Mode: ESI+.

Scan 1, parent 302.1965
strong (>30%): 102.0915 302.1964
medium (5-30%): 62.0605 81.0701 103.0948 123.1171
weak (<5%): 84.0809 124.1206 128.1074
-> Tentatively CC1(C)CC(OC(=O)CCC(=O)O)CC(C)(C)N1CCO (C15H27NO5, [M+H]+). Retention time: 2.0 min.
Structure candidates for C15H27NO5 [M+H]+, most likely first: 0.66 CC1(C)CC(OC(=O)CCC(=O)O)CC(C)(C)N1CCO; 0.05 CC1(C)CC(O)CC(C)(C)N1CCOC(=O)CCC(=O)O; 0.04 CCON1C(C)(C)CC(OC(=O)CCC(=O)O)CC1(C)C; 0.03 CC(O)N1C(C)(C)CC(OC(=O)CCC(=O)O)CC1(C)C; 0.22 other
Peak formulas, by exact mass: 302.1964 C15H28NO5+ (precursor); 123.1171 C9H15+; 102.0915 C5H12NO+; 81.0701 C6H9+; 62.0605 C2H8NO+

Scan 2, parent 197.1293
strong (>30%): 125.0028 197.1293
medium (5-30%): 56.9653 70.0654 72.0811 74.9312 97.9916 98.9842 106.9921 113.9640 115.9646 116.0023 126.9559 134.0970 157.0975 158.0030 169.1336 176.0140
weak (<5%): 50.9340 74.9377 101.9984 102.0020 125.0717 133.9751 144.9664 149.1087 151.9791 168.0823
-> Tentative composition C10H17N2O2+. A better scan would help confirm this. Much of the strong signal is not assigned to this ion. Retention time: 2.0 min.

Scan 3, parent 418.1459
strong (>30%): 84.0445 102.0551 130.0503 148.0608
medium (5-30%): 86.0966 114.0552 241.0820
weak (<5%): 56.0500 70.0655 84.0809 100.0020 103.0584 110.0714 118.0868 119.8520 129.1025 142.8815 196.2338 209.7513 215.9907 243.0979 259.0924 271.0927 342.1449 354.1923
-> Likely formula C16H23N3O10 ([M+H]+, ion C16H24N3O10+). Retention time: 2.0 min.
Peak formulas, by exact mass: 271.0927 C11H15N2O6+; 241.0820 C10H13N2O5+; 148.0608 C5H10NO4+; 130.0503 C5H8NO3+; 114.0552 C5H8NO2+; 102.0551 C4H8NO2+; 86.0966 C5H12N+; 84.0445 C4H6NO+

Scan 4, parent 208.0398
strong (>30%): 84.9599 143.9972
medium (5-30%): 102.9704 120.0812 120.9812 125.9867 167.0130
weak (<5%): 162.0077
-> Reads as calcium adduct ion (CaC7H10N3O2+). Retention time: 2.0 min.

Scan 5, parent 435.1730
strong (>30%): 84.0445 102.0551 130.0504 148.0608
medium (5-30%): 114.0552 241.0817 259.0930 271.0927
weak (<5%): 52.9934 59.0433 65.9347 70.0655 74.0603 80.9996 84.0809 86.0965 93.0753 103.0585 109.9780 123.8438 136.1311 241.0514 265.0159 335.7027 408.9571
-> Tentative composition C16H27N4O10+. Retention time: 2.0 min.
Peak formulas, by exact mass: 271.0927 C11H15N2O6+; 259.0930 C10H15N2O6+; 241.0817 C10H13N2O5+; 148.0608 C5H10NO4+; 130.0504 C5H8NO3+; 114.0552 C5H8NO2+; 102.0551 C4H8NO2+; 84.0445 C4H6NO+; 70.0655 C4H8N+

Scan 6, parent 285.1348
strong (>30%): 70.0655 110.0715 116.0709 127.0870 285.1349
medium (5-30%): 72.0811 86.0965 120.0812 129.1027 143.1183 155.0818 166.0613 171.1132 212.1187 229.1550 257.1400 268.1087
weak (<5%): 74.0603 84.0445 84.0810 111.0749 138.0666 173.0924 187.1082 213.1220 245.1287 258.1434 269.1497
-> [M+H]+ of C15H16N4O2; a weak lead is CYCLO(-HIS-PHE), O=C1NC(Cc2cnc[nH]2)C(=O)NC1Cc1ccccc1 or something close to it. Likely class: Carboxylic acids and derivatives. Retention time: 2.1 min.
Structure candidates, most likely first: 0.60 CYCLO(-HIS-PHE), O=C1NC(Cc2cnc[nH]2)C(=O)NC1Cc1ccccc1 as [M+H]+; 0.05 Phe-his, NC(Cc1ccccc1)C(=O)NC(Cc1cnc[nH]1)C(=O)O as [M+H-H2O]+; 0.35 other
Peak formulas, by exact mass: 285.1349 C15H17N4O2+ (precursor); 268.1087 C15H14N3O2+; 257.1400 C14H17N4O+; 212.1187 C13H14N3+; 166.0613 C7H8N3O2+; 155.0818 C7H11N2O2+; 127.0870 C6H11N2O+; 120.0812 C8H10N+; 116.0709 C5H10NO2+; 110.0715 C5H8N3+; 86.0965 C5H12N+; 84.0810 C5H10N+; 74.0603 C3H8NO+; 72.0811 C4H10N+; 70.0655 C4H8N+

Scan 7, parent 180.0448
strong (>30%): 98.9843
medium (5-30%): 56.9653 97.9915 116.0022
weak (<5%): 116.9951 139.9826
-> Reads as calcium adduct ion (CaC6H10N3O+). A better scan would help confirm this. Retention time: 2.1 min.

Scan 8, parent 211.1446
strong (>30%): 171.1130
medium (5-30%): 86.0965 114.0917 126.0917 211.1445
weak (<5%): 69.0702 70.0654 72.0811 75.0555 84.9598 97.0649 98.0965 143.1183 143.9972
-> Tentative composition C11H19N2O2+. Retention time: 2.1 min.
Peak formulas, by exact mass: 211.1445 C11H19N2O2+ (precursor); 171.1130 C8H15N2O2+; 126.0917 C7H12NO+; 114.0917 C6H12NO+; 97.0649 C6H9O+; 86.0965 C5H12N+

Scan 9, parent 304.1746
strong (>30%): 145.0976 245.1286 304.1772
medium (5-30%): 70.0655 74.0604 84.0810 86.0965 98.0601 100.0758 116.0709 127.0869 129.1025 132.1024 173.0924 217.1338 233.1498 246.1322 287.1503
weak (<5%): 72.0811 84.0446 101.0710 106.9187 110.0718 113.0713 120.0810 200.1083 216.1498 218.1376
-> Tentative composition C15H22N5O2+. Retention time: 2.1 min.
Peak formulas, by exact mass: 304.1772 C15H22N5O2+ (precursor); 287.1503 C15H19N4O2+; 245.1286 C14H17N2O2+; 217.1338 C13H17N2O+; 145.0976 C6H13N2O2+; 132.1024 C6H14NO2+; 129.1025 C6H13N2O+; 127.0869 C6H11N2O+; 116.0709 C5H10NO2+; 100.0758 C5H10NO+; 98.0601 C5H8NO+; 86.0965 C5H12N+; 84.0810 C5H10N+; 84.0446 C4H6NO+; 74.0604 C3H8NO+; 72.0811 C4H10N+; 70.0655 C4H8N+

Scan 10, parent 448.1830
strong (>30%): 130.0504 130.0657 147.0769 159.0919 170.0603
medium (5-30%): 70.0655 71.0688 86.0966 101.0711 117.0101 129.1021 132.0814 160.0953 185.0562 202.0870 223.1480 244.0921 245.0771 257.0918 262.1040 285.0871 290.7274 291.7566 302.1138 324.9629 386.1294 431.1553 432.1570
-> [M+H]+ of C20H25N5O7; a weak lead is NC(=O)CCC(NC(=O)C(CC(=O)O)NC(=O)C(N)Cc1c[nH]c2ccccc12)C(=O)O or something close to it. Likely class: Polypeptides. Retention time: 2.1 min.
Structure candidates for C20H25N5O7 [M+H]+, most likely first: 0.70 NC(=O)CCC(NC(=O)C(CC(=O)O)NC(=O)C(N)Cc1c[nH]c2ccccc12)C(=O)O; 0.30 other
Peak formulas, by exact mass: 431.1553 C20H23N4O7+; 302.1138 C15H16N3O4+; 285.0871 C15H13N2O4+; 262.1040 C9H16N3O6+; 257.0918 C14H13N2O3+; 245.0771 C9H13N2O6+; 223.1480 C17H19+; 202.0870 C12H12NO2+; 185.0562 C7H9N2O4+; 170.0603 C11H8NO+; 159.0919 C10H11N2+; 147.0769 C5H11N2O3+; 132.0814 C9H10N+; 130.0657 C9H8N+; 130.0504 C5H8NO3+; 129.1021 C6H13N2O+; 101.0711 C4H9N2O+; 86.0966 C5H12N+; 70.0655 C4H8N+

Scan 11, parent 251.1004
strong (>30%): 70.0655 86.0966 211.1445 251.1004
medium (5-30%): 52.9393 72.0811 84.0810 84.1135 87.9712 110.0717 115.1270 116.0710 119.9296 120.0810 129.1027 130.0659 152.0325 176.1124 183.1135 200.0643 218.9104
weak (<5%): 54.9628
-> Ion formula C10H16N2NaO4+; adduct and structure open. This ion alone may not settle the call. Retention time: 2.2 min.

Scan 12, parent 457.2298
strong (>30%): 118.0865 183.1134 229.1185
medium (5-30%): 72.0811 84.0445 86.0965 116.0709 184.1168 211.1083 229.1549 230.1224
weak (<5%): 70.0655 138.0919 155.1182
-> Tentative composition C20H33N4O8+. Retention time: 2.2 min.
Peak formulas, by exact mass: 229.1549 C11H21N2O3+; 229.1185 C10H17N2O4+; 211.1083 C10H15N2O3+; 183.1134 C9H15N2O2+; 118.0865 C5H12NO2+; 116.0709 C5H10NO2+; 86.0965 C5H12N+; 84.0445 C4H6NO+; 72.0811 C4H10N+

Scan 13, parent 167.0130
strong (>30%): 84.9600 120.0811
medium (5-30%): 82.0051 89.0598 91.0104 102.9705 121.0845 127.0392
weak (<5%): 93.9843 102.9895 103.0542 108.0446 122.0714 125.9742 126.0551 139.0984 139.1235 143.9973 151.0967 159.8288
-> Formula: undetermined. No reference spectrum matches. Retention time: 2.2 min.

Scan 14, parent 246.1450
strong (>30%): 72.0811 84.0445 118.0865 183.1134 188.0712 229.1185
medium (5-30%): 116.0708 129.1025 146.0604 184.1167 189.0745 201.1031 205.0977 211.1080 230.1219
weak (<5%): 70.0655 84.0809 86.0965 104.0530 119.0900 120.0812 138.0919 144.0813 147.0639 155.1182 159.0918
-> Tentative composition C10H20N3O4+. Likely class: Carboxylic acids and derivatives. Retention time: 2.2 min.
Structure candidates for C10H16N2O4 [M+NH4]+, most likely first: 0.13 Pyroglutamylvaline, CC(C)C(NC(=O)C1CCC(=O)N1)C(=O)O; 0.87 other
Peak formulas, by exact mass: 229.1185 C10H17N2O4+; 211.1080 C10H15N2O3+; 183.1134 C9H15N2O2+; 155.1182 C8H15N2O+; 146.0604 C9H8NO+; 138.0919 C8H12NO+; 129.1025 C6H13N2O+; 118.0865 C5H12NO2+; 116.0708 C5H10NO2+; 84.0445 C4H6NO+; 72.0811 C4H10N+; 70.0655 C4H8N+

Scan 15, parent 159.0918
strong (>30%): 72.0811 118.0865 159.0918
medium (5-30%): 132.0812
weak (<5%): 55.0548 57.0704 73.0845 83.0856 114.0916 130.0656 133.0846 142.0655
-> Ion formula C10H11N2+; adduct and structure open. Retention time: 2.3 min.

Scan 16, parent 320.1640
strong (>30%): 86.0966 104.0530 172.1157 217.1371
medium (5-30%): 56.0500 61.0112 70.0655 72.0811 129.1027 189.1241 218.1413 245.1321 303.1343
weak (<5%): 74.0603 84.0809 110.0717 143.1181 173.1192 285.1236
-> [M+H]+ of C13H25N3O4S; a weak lead is Met-Leu-Gly, CSCCC(N)C(=O)NC(CC(C)C)C(=O)NCC(=O)O or something close to it. Retention time: 2.3 min.
Structure candidates for C13H25N3O4S [M+H]+, most likely first: 0.19 Met-Leu-Gly, CSCCC(N)C(=O)NC(CC(C)C)C(=O)NCC(=O)O; 0.11 Met-Ile-Gly, CCC(C)C(NC(=O)C(N)CCSC)C(=O)NCC(=O)O; 0.70 other
Peak formulas, by exact mass: 245.1321 C11H21N2O2S+; 217.1371 C10H21N2OS+; 189.1241 C8H17N2O3+; 172.1157 C9H18NS+; 129.1027 C6H13N2O+; 110.0717 C5H8N3+; 104.0530 C4H10NS+; 86.0966 C5H12N+; 84.0809 C5H10N+; 72.0811 C4H10N+; 70.0655 C4H8N+; 61.0112 C2H5S+; 56.0500 C3H6N+

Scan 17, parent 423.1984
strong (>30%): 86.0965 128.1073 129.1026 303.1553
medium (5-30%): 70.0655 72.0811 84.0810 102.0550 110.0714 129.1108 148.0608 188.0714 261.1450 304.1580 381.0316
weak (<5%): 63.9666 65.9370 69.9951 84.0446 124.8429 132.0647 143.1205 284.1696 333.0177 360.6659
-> [M+H]+ of C17H30N2O10; a weak lead is N-Fructosyl isoleucylglutamate, CCC(C)C(NCC1(O)OCC(O)C(O)C1O)C(=O)NC(CCC(=O)O)C(=O)O or something close to it. Likely class: Carboxylic acids and derivatives. Retention time: 2.4 min.
Structure candidates for C17H30N2O10 [M+H]+, most likely first: 0.16 N-Fructosyl isoleucylglutamate, CCC(C)C(NCC1(O)OCC(O)C(O)C1O)C(=O)NC(CCC(=O)O)C(=O)O; 0.84 other
Peak formulas, by exact mass: 303.1553 C13H23N2O6+; 261.1450 C11H21N2O5+; 188.0714 C11H10NO2+; 148.0608 C5H10NO4+; 129.1026 C6H13N2O+; 128.1073 C7H14NO+; 102.0550 C4H8NO2+; 86.0965 C5H12N+; 84.0810 C5H10N+; 84.0446 C4H6NO+; 72.0811 C4H10N+; 70.0655 C4H8N+

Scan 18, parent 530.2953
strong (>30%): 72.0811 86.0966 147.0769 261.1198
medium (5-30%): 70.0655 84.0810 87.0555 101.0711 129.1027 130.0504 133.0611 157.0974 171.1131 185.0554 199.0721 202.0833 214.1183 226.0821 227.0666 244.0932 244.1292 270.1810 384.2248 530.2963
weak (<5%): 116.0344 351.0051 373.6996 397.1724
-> [M+H]+ of C22H39N7O8; a weak lead is CCC(C)C(N)C(=O)NCC(=O)NC(C(=O)NC(CC(N)=O)C(=O)NC(CCC(N)=O)C(=O)O)C(C)C or something close to it. Likely class: Polypeptides. Retention time: 2.4 min.
Structure candidates for C22H39N7O8 [M+H]+, most likely first: 0.31 CCC(C)C(N)C(=O)NCC(=O)NC(C(=O)NC(CC(N)=O)C(=O)NC(CCC(N)=O)C(=O)O)C(C)C; 0.69 other
Peak formulas, by exact mass: 530.2963 C22H40N7O8+ (precursor); 397.1724 C17H25N4O7+; 384.2248 C17H30N5O5+; 270.1810 C13H24N3O3+; 261.1198 C9H17N4O5+; 244.1292 C10H18N3O4+; 244.0932 C9H14N3O5+; 227.0666 C9H11N2O5+; 226.0821 C9H12N3O4+; 214.1183 C9H16N3O3+; 185.0554 C7H9N2O4+; 171.1131 C8H15N2O2+; 157.0974 C7H13N2O2+; 147.0769 C5H11N2O3+; 133.0611 C4H9N2O3+; 130.0504 C5H8NO3+; 129.1027 C6H13N2O+; 116.0344 C4H6NO3+; 101.0711 C4H9N2O+; 87.0555 C3H7N2O+; 86.0966 C5H12N+; 84.0810 C5H10N+; 72.0811 C4H10N+; 70.0655 C4H8N+

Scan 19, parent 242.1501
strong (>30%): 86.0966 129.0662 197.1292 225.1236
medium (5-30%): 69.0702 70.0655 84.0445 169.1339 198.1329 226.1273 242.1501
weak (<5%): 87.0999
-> [M+H]+ of C11H19N3O3; a weak lead is CC(C)CC1NC(=O)C(CCC(N)=O)NC1=O or something close to it. Likely class: Carboxylic acids and derivatives. Retention time: 2.4 min.
Structure candidates for C11H19N3O3 [M+H]+, most likely first: 0.63 CC(C)CC1NC(=O)C(CCC(N)=O)NC1=O; 0.03 3-(5-butan-2-yl-3,6-dioxopiperazin-2-yl)propanamide, CCC(C)C1NC(=O)C(CCC(N)=O)NC1=O (in silico); 0.34 other
Peak formulas, by exact mass: 242.1501 C11H20N3O3+ (precursor); 225.1236 C11H17N2O3+; 197.1292 C10H17N2O2+; 169.1339 C9H17N2O+; 129.0662 C5H9N2O2+; 86.0966 C5H12N+; 84.0445 C4H6NO+; 70.0655 C4H8N+; 69.0702 C5H9+

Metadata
Organism: Staphylococcus aureus
Mass spectrometer: Q Exactive
Preparation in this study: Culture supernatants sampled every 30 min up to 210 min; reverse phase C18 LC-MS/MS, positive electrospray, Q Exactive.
Material: culture supernatant
Time: 090 min
Medium: RPMI + 10% LB
Method: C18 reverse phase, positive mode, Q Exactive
Dataset: U01 ReDU-MS2 Staphylococcus Aureus USA300 Orbitrap Tandem MS
